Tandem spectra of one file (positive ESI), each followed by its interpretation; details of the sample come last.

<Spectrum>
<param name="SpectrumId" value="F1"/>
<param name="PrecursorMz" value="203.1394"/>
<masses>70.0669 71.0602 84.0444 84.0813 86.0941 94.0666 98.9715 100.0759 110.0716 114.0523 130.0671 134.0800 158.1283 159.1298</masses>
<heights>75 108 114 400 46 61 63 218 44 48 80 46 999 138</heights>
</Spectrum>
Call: Tentative composition C9H19N2O3+. This ion alone may not settle the call. Some main peaks are unassigned, so the spectrum may be mixed. Eluted at 0.3 min.

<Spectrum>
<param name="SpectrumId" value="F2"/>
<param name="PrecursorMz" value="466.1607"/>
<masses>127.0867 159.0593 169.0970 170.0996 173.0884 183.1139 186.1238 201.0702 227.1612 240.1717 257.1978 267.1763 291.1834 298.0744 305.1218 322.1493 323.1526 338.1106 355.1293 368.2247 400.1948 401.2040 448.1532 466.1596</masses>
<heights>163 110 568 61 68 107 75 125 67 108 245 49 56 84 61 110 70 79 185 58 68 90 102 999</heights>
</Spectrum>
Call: Low-mass fragments fit 169.0970 C8H13N2O2+, 127.0867 C6H11N2O+. No formula scored well. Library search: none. Eluted at 2.4 min.

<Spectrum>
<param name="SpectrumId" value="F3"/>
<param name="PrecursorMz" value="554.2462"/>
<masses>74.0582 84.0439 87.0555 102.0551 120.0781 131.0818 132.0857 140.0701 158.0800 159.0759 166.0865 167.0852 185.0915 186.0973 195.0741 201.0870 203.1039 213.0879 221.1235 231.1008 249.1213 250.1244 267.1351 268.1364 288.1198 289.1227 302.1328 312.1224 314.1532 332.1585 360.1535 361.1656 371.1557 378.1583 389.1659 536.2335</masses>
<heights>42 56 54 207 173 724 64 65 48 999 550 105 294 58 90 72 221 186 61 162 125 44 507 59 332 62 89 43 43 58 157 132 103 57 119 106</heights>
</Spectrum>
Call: Tentative composition C24H36N5O10+. This ion alone may not settle the call. Eluted at 2.7 min.
Peaks: 84.0439 C4H6NO+ | 87.0555 C3H7N2O+ | 102.0551 C4H8NO2+ | 131.0818 C5H11N2O2+ | 140.0701 C7H10NO2+ | 159.0759 C6H11N2O3+ | 166.0865 C9H12NO2+ | 167.0852 C13H11+ | 185.0915 C8H13N2O3+ | 201.0870 C8H13N2O4+ | 213.0879 C9H13N2O4+ | 221.1235 C7H17N4O4+ | 231.1008 C14H15O3+ | 288.1198 C11H18N3O6+ | 312.1224 C18H18NO4+ | 314.1532 C22H20NO+ | 360.1535 C15H24N2O8+• | 371.1557 C15H23N4O7+ | 389.1659 C15H25N4O8+ | 536.2335 C24H34N5O9+ loss of H2O

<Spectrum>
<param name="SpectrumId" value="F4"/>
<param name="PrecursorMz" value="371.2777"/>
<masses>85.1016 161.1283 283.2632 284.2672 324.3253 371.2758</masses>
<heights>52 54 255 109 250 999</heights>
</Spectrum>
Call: Low-mass fragments fit 161.1283 C7H17N2O2+, 85.1016 C6H13+. No formula scored well. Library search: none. Eluted at 7.1 min.

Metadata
Species: Acinonyx jubatus
MS platform: maXis
Preparation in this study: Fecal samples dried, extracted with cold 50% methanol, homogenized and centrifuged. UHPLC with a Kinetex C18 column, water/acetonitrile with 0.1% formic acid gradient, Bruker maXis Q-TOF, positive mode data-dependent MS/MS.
Material: feces
Extract: 50% methanol
Method: C18 UHPLC, maXis Q-TOF, positive mode
Treatment: beef-only diet
Study: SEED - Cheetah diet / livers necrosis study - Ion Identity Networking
